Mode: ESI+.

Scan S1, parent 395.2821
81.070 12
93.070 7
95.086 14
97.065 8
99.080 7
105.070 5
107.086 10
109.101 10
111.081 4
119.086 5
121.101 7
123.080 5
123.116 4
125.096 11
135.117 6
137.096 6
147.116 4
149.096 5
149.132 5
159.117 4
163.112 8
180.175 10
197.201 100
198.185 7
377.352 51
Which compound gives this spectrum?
Fragments with one fitting formula: 163.112 C11H15O+, 149.132 C11H17+, 149.096 C10H13O+, 137.096 C9H13O+, 135.117 C10H15+, 125.096 C8H13O+, 123.080 C8H11O+, 121.101 C9H13+, 119.086 C9H11+, 109.101 C8H13+, 107.086 C8H11+, 105.070 C8H9+, 99.080 C6H11O+, 97.065 C6H9O+, 95.086 C7H11+, 93.070 C7H9+, 81.070 C6H9+. Elutes at 5.5 min.

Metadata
Organism listed for the study: Homo sapiens
Mass spectrometer: Q Exactive
Setting: house
Extract: ethanol
Material: surface swab
Project: Homechem LCMS data
Keywords: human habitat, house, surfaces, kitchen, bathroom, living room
